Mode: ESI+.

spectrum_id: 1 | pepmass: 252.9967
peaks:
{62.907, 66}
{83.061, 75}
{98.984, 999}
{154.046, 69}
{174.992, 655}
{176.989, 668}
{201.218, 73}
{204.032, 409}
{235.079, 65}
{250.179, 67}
Reads as metal adduct ion. Estimated probability 0.55. Observed at 12.3 min.

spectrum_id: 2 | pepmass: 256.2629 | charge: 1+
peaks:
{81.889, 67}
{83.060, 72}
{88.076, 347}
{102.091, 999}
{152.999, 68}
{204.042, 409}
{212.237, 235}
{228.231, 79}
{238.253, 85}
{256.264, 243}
No confident match or formula. Observed at 17.3 min.

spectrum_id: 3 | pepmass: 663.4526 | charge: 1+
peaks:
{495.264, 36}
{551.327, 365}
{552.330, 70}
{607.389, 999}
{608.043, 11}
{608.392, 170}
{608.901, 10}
The ion is C42H64O4P+. Observed at 30.6 min.

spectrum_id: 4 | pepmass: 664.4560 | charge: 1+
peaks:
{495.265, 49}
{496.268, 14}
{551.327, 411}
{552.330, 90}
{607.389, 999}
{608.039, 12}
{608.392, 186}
The ion is C42H64O4P+. The selected precursor is its M+1 isotope peak. Observed at 31.3 min.

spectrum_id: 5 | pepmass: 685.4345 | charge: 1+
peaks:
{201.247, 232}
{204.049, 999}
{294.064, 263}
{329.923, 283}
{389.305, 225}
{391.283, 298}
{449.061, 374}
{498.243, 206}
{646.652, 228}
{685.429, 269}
Tentative composition C42H63NaO4P+. This ion alone may not settle the call. Some main peaks are unassigned, so the spectrum may be mixed. Observed at 31.8 min.

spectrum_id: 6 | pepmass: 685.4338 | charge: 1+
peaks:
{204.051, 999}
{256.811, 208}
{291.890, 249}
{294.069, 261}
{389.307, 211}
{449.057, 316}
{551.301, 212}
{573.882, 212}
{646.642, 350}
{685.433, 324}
Tentative composition C42H63NaO4P+. This ion alone may not settle the call. Some main peaks are unassigned, so the spectrum may be mixed. Observed at 32.3 min.

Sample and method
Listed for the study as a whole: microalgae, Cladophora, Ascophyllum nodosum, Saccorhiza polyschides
Instrument: LTQ Orbitrap
Material: microalgal culture extract
Strain: CCAP 66-4
Extract: ethyl acetate
Study: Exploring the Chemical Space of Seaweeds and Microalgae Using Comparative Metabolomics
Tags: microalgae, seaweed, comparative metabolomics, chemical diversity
